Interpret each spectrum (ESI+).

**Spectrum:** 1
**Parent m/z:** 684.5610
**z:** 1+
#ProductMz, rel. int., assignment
89.0602, 100.0, 
133.0860, 55.9, 
177.1120, 19.9, 
85.1017, 18.0, C6H13+
97.1016, 7.0, C7H13+
117.0912, 6.9, C6H13O2+
87.0446, 6.7, C4H7O2+
667.5346, 6.0, C36H75O10+ (NH3 lost)
90.0635, 4.8, 
83.0860, 4.5, C6H11+
111.1171, 4.3, C8H15+
341.3409, 4.3, C22H45O2+
221.1383, 3.9, 
134.0893, 3.9, 
415.2531, 3.6, 
684.5604, 3.4, C36H78NO10+ (precursor)
668.5381, 3.2, 
99.1172, 2.7, 
131.0705, 2.6, 
385.3673, 2.4, 
ID: Tentatively CCCCCCCCCCCCCCCCCCOCCOCCOCCOCCOCCOCCOCCOCCOCCO or a related isomer (C36H74O10, [M+NH4]+). Eluted at 377 s.
Candidates for C36H74O10 [M+NH4]+, with the chance of each: CCCCCCCCCCCCCCCCCCOCCOCCOCCOCCOCCOCCOCCOCCOCCO: 54% | something else: 46%

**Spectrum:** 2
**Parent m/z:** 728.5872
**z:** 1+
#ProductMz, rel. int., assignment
89.0602, 100.0, 
133.0859, 57.8, 
177.1120, 19.3, 
85.1017, 17.5, C6H13+
117.0912, 8.3, C6H13O2+
87.0445, 8.1, C4H7O2+
97.1016, 7.6, C7H13+
90.0635, 4.7, 
83.0861, 4.7, C6H11+
711.5605, 4.5, C38H79O11+ (NH3 lost)
111.1170, 4.2, C8H15+
341.3409, 4.2, C22H45O2+
728.5868, 4.1, C38H82NO11+ (precursor)
221.1382, 4.0, 
134.0892, 3.7, 
131.0704, 2.7, 
385.3680, 2.7, 
712.5662, 2.6, 
99.1173, 2.3, 
459.2791, 2.0, 
ID: Tentatively CCCCCCCCCCCCCCCCCCOCCOCCOCCOCCOCCOCCOCCOCCOCCOCCO or a related isomer (C38H78O11, [M+NH4]+). Likely class: Organooxygen compounds. Eluted at 378 s.
Candidates for C38H78O11 [M+NH4]+, with the chance of each: CCCCCCCCCCCCCCCCCCOCCOCCOCCOCCOCCOCCOCCOCCOCCOCCO: 53% | something else: 47%

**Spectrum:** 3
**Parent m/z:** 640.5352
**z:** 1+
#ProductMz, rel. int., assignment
89.0602, 100.0, 
133.0859, 55.1, 
177.1119, 19.5, 
85.1016, 17.2, C6H13+
623.5085, 8.9, C34H71O9+ (NH3 lost)
97.1016, 7.4, C7H13+
371.2270, 6.1, C16H35O9+
117.0911, 6.0, C6H13O2+
87.0445, 5.2, C4H7O2+
341.3411, 5.0, C22H45O2+
83.0860, 4.5, C6H11+
90.0634, 4.1, 
221.1382, 3.8, 
111.1171, 3.8, 
134.0892, 3.7, 
624.5121, 3.4, 
640.5341, 2.6, C34H74NO9+ (precursor)
99.1172, 2.4, 
385.3673, 2.3, 
283.1745, 2.2, 
ID: Tentatively CCCCCCCCCCCCCCCCCCOCCOCCOCCOCCOCCOCCOCCOCCO or a related isomer (C34H70O9, [M+NH4]+). Likely class: Organooxygen compounds. Eluted at 378 s.
Candidates for C34H70O9 [M+NH4]+, with the chance of each: CCCCCCCCCCCCCCCCCCOCCOCCOCCOCCOCCOCCOCCOCCO: 63% | something else: 37%

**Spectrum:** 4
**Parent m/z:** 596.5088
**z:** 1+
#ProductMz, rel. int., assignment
89.0602, 100.0, 
133.0859, 59.3, 
177.1119, 20.0, 
85.1017, 16.7, C6H13+
579.4831, 12.2, C32H67O8+ (NH3 lost)
327.2008, 10.8, C14H31O8+
97.1015, 6.8, C7H13+
580.4856, 6.3, 
90.0634, 5.1, 
341.3408, 4.8, 
117.0912, 4.7, C6H13O2+
111.1170, 4.0, C8H15+
83.0860, 4.0, 
134.0893, 3.9, 
221.1380, 3.6, 
385.3671, 3.4, 
87.0445, 3.3, 
99.1172, 2.7, 
283.1749, 2.6, 
239.1483, 2.2, 
ID: Tentatively CCCCCCCCCCCCCCCCCCOCCOCCOCCOCCOCCOCCOCCO or a related isomer (C32H66O8, [M+NH4]+). Eluted at 378 s.
Candidates for C32H66O8 [M+NH4]+, with the chance of each: CCCCCCCCCCCCCCCCCCOCCOCCOCCOCCOCCOCCOCCO: 66% | something else: 34%

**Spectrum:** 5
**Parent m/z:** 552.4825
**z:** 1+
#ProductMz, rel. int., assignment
89.0602, 100.0, 
133.0859, 53.7, 
177.1119, 17.8, 
85.1017, 16.7, C6H13+
535.4562, 15.5, C30H63O7+ (NH3 lost)
283.1747, 14.5, C12H27O7+
536.4597, 7.1, 
97.1016, 6.0, C7H13+
341.3409, 4.6, 
90.0634, 4.6, 
83.0861, 4.2, C6H11+
134.0893, 4.1, 
111.1170, 3.6, 
117.0912, 3.2, 
87.0445, 2.6, 
195.1224, 2.6, 
239.1483, 2.5, 
99.1172, 2.5, 
284.1781, 2.1, 
ID: Likely CCCCCCCCCCCCCCCCCCOCCOCCOCCOCCOCCOCCO or a close isomer (C30H62O7, [M+NH4]+). Eluted at 379 s.
Candidates for C30H62O7 [M+NH4]+, with the chance of each: CCCCCCCCCCCCCCCCCCOCCOCCOCCOCCOCCOCCO: 71% | something else: 29%

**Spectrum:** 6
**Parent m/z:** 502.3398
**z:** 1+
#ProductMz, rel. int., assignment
89.0602, 100.0, C4H9O2+
405.3571, 84.3, C23H49O5+ (H3NO3S lost)
195.1225, 52.2, C8H19O5+
133.0859, 44.8, C6H13O3+
406.3605, 26.6, 
359.2239, 18.6, 
85.1017, 16.2, C6H13+
177.1120, 12.0, C8H17O4+
107.0705, 7.7, C4H11O3+
151.0964, 5.9, C6H15O4+
196.1259, 5.2, 
360.2274, 3.9, 
90.0636, 3.8, 
299.2933, 3.5, 
97.1015, 3.3, 
407.3662, 3.1, 
134.0890, 2.9, 
87.0446, 2.7, 
83.0859, 2.7, 
99.1171, 2.0, 
ID: Tentatively CCCCCCCCCCCCCCCOCCOCCOCCOCCOS(=O)(=O)O or a related isomer (C23H48O8S, [M+NH4]+). Likely class: Organic sulfuric acids and derivatives. Eluted at 379 s.
Candidates for C23H48O8S [M+NH4]+, with the chance of each: CCCCCCCCCCCCCCCOCCOCCOCCOCCOS(=O)(=O)O: 65% | something else: 35%

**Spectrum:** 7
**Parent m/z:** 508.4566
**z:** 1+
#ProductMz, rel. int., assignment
89.0602, 100.0, 
133.0859, 52.3, 
491.4299, 21.0, C28H59O6+ (NH3 lost)
239.1485, 18.6, C10H23O6+
85.1017, 18.2, C6H13+
177.1119, 11.9, 
492.4335, 8.2, 
97.1015, 5.4, C7H13+
90.0634, 5.1, 
151.0963, 4.5, C6H15O4+
195.1225, 3.8, 
83.0860, 3.7, 
134.0893, 3.7, 
111.1170, 3.3, 
240.1519, 2.5, 
87.0445, 2.4, 
341.3409, 2.3, 
99.1170, 2.2, 
ID: Tentatively 2-[2-[2-[2-(2-octadecoxyethoxy)ethoxy]ethoxy]ethoxy]ethanol, CCCCCCCCCCCCCCCCCCOCCOCCOCCOCCOCCO or a related isomer (C28H58O6, [M+NH4]+). Eluted at 380 s.
Candidates for C28H58O6 [M+NH4]+, with the chance of each: 2-[2-[2-[2-(2-octadecoxyethoxy)ethoxy]ethoxy]ethoxy]ethanol, CCCCCCCCCCCCCCCCCCOCCOCCOCCOCCOCCO: 60% | something else: 40%

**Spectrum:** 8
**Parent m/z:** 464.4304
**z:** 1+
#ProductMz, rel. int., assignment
89.0602, 100.0, 
133.0859, 44.7, 
195.1226, 38.0, C8H19O5+
447.4037, 30.3, C26H55O5+ (NH3 lost)
85.1017, 17.1, C6H13+
448.4074, 12.0, 
177.1120, 10.2, 
107.0706, 7.5, C4H11O3+
151.0964, 6.7, C6H15O4+
90.0635, 4.6, 
97.1016, 4.5, C7H13+
196.1259, 3.5, 
83.0861, 3.1, 
134.0892, 2.6, 
87.0445, 2.6, 
111.1171, 2.4, 
99.1172, 2.4, 
447.3488, 2.1, 
ID: Tentatively 2-[2-[2-(2-octadecoxyethoxy)ethoxy]ethoxy]ethanol, CCCCCCCCCCCCCCCCCCOCCOCCOCCOCCO or a related isomer (C26H54O5, [M+NH4]+). Likely class: Organooxygen compounds. Eluted at 380 s.
Candidates for C26H54O5 [M+NH4]+, with the chance of each: 2-[2-[2-(2-octadecoxyethoxy)ethoxy]ethoxy]ethanol, CCCCCCCCCCCCCCCCCCOCCOCCOCCOCCO: 69% | something else: 31%

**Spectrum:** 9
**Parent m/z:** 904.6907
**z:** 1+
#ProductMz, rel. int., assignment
89.0602, 100.0, C4H9O2+
133.0859, 51.8, C6H13O3+
177.1120, 20.7, C8H17O4+
87.0445, 17.6, C4H7O2+
85.1017, 17.4, C6H13+
117.0912, 13.0, C6H13O2+
97.1016, 7.3, C7H13+
904.6913, 5.1, C46H98NO15+ (precursor)
131.0704, 4.6, C6H11O3+
90.0636, 4.3, 
341.3410, 4.1, C22H45O2+
83.0868, 4.1, 
134.0893, 3.9, 
111.1171, 3.4, 
221.1412, 3.3, 
385.3682, 3.1, 
161.1174, 2.8, 
175.0984, 2.7, 
447.3541, 2.7, 
887.6808, 2.4, 
283.1788, 2.3, 
99.1182, 2.1, 
178.1180, 2.1, 
ID: C46H98NO15+; most likely C46H94O15 as [M+NH4]+. No structure assigned. Eluted at 380 s.
Candidates for C46H94O15 [M+NH4]+, with the chance of each: CCCCCCCCCCCCCCCCCCOCCOCCOCCOCCOCCOCCOCCOCCOCCOCCOCCOCCOCCOCCO: 48% | something else: 52%

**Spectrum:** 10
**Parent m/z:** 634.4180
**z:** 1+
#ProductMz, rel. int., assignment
89.0602, 100.0, C4H9O2+
133.0859, 60.8, C6H13O3+
537.4355, 39.5, C29H61O8+ (H3NO3S lost)
177.1119, 20.4, C8H17O4+
85.1017, 18.6, C6H13+
554.4621, 14.7, 
538.4385, 13.4, 
327.2007, 11.7, 
117.0910, 7.7, C6H13O2+
299.2939, 6.5, C19H39O2+
97.1016, 6.3, C7H13+
87.0445, 6.0, C4H7O2+
555.4648, 5.4, 
221.1377, 5.4, C10H21O5+
83.0860, 5.3, C6H11+
343.3199, 5.0, C21H43O3+
90.0643, 4.9, 
134.0892, 4.2, 
471.3659, 3.5, 
283.2628, 3.2, 
539.4426, 3.2, 
111.1182, 2.9, 
283.1798, 2.5, 
284.2712, 2.5, 
239.1520, 2.4, 
447.3549, 2.4, 
99.1181, 2.2, 
131.0719, 2.2, 
ID: C29H64NO11S+; most likely C29H60O11S as [M+NH4]+. No structure assigned. Eluted at 383 s.
Candidates for C29H60O11S [M+NH4]+, with the chance of each: CCCCCCCCCCCCCCCOCCOCCOCCOCCOCCOCCOCCOS(=O)(=O)O (in silico): 15% | something else: 85%

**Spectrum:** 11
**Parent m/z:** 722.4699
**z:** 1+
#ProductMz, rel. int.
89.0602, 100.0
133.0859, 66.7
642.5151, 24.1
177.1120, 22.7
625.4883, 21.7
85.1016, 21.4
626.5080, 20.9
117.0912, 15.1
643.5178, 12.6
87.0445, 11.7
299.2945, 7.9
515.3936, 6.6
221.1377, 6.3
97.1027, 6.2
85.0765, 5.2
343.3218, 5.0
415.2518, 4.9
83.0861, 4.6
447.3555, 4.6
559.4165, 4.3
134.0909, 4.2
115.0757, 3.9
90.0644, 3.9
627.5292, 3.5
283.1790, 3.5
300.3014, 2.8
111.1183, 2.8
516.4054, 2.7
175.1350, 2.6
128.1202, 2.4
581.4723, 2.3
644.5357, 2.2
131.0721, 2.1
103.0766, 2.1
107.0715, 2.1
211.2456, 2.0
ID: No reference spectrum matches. Formula: undetermined. Mass differences fit SO3 to 642.5151. By mass alone: 133.0859 C6H13O3+, 117.0912 C6H13O2+, 89.0602 C4H9O2+, 87.0445 C4H7O2+, 85.1016 C6H13+, 85.0765 C4H9N2+. Eluted at 384 s.

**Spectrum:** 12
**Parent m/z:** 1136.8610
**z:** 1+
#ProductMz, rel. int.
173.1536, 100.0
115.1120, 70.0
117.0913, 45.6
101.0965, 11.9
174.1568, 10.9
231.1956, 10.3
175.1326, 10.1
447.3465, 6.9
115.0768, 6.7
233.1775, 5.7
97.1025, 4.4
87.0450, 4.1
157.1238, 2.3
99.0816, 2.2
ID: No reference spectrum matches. Formula: undetermined. By mass alone: 117.0913 C6H13O2+, 115.1120 C7H15O+, 101.0965 C6H13O+. Eluted at 385 s.

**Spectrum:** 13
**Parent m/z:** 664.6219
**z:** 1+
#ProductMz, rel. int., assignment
280.2632, 100.0, C18H34NO+
89.0602, 32.5, 
262.2525, 28.0, C18H32N+
263.2357, 27.8, C18H31O+
281.2672, 26.3, 
133.0858, 16.7, 
426.3956, 13.7, C26H52NO3+
298.2737, 13.4, C18H36NO2+
81.0705, 10.4, C6H9+
85.0774, 10.2, 
264.2435, 10.1, 
95.0868, 10.0, 
552.3432, 9.9, 
496.2775, 9.8, 
85.1025, 9.3, 
117.0925, 9.2, 
97.1024, 8.5, 
83.0869, 7.9, 
109.0661, 7.4, 
646.6248, 7.2, 
128.1197, 6.8, 
608.4060, 6.8, 
93.0712, 6.7, 
87.0455, 6.5, 
266.2510, 6.1, 
109.1025, 5.9, 
280.2356, 5.0, 
171.0152, 3.6, 
97.0658, 3.4, 
177.1137, 3.4, 
647.6191, 3.3, 
384.3894, 3.2, 
245.2282, 3.1, 
551.3345, 3.1, 
121.1026, 3.0, 
427.4010, 2.9, 
ID: A weak lead: Cer 42:2;O3, C42H81NO4, [M+H]+. Eluted at 390 s.

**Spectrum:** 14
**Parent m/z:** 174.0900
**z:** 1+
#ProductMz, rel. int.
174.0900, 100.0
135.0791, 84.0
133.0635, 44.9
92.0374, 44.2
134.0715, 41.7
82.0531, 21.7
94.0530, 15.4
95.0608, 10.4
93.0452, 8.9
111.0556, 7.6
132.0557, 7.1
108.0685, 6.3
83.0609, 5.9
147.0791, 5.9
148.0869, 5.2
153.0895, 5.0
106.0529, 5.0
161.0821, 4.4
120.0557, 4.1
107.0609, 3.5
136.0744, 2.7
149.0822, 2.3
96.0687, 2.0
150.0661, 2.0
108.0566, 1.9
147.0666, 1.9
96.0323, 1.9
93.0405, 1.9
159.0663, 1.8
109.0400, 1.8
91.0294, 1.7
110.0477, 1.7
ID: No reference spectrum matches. Formula: undetermined. By mass alone: 132.0557 C7H6N3+. Eluted at 391 s.

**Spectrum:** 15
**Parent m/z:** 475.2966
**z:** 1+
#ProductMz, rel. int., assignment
363.1715, 100.0, C20H28O4P+ (C8H16 lost)
251.0465, 75.3, C12H12O4P+
307.1090, 65.5, C16H20O4P+ (C12H24 lost)
397.3285, 33.9, 
364.1751, 26.0, 
419.2342, 19.9, C24H36O4P+ (C4H8 lost)
308.1127, 13.4, 
252.0497, 11.0, 
420.2372, 6.9, 
89.0601, 3.3, 
365.1785, 3.0, 
ID: C28H44O4P+; most likely C28H43O4P as [M+H]+. No structure assigned. Eluted at 391 s.
Candidates for C28H43O4P [M+H]+, with the chance of each: bis(2,4-ditert-butylphenyl) hydrogen phosphate, CC(C)(C)c1ccc(OP(=O)(O)Oc2ccc(C(C)(C)C)cc2C(C)(C)C)c(C(C)(C)C)c1: 30% | bis(2,6-ditert-butylphenyl) hydrogen phosphate, CC(C)(C)c1cccc(C(C)(C)C)c1OP(=O)(O)Oc1c(C(C)(C)C)cccc1C(C)(C)C: 7% | CC(C)(C)CC(C)(C)c1ccc(OP(=O)(O)Oc2ccc(C(C)(C)CC(C)(C)C)cc2)cc1: 4% | bis(3,5-ditert-butylphenyl) hydrogen phosphate, CC(C)(C)c1cc(OP(=O)(O)Oc2cc(C(C)(C)C)cc(C(C)(C)C)c2)cc(C(C)(C)C)c1: 3% | something else: 56%

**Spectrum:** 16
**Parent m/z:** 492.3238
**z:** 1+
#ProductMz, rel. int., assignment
363.1714, 100.0, C20H28O4P+ (C8H19N lost)
307.1089, 62.1, C16H20O4P+ (C12H27N lost)
419.2340, 45.6, C24H36O4P+ (C4H11N lost)
251.0464, 43.0, C12H12O4P+
364.1748, 26.8, 
475.2964, 18.0, C28H44O4P+ (NH3 lost)
420.2374, 14.7, 
308.1124, 13.0, 
476.2996, 7.5, 
252.0498, 6.1, 
413.3248, 2.7, 
365.1779, 2.0, 
ID: Tentatively bis(2,4-ditert-butylphenyl) hydrogen phosphate, CC(C)(C)c1ccc(OP(=O)(O)Oc2ccc(C(C)(C)C)cc2C(C)(C)C)c(C(C)(C)C)c1 (C28H43O4P, [M+NH4]+). Eluted at 391 s.
Candidates for C28H43O4P [M+NH4]+, with the chance of each: bis(2,4-ditert-butylphenyl) hydrogen phosphate, CC(C)(C)c1ccc(OP(=O)(O)Oc2ccc(C(C)(C)C)cc2C(C)(C)C)c(C(C)(C)C)c1: 64% | bis(2,6-ditert-butylphenyl) hydrogen phosphate, CC(C)(C)c1cccc(C(C)(C)C)c1OP(=O)(O)Oc1c(C(C)(C)C)cccc1C(C)(C)C: 4% | bis(3,5-ditert-butylphenyl) hydrogen phosphate, CC(C)(C)c1cc(OP(=O)(O)Oc2cc(C(C)(C)C)cc(C(C)(C)C)c2)cc(C(C)(C)C)c1: 3% | something else: 29%

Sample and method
Listed for the study as a whole: Homo sapiens, environmental samples
Mass spectrometer: Orbitrap (Q-Exactive)
Study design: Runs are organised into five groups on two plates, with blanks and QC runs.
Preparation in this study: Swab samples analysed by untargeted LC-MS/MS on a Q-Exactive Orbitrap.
Material: swab
Repository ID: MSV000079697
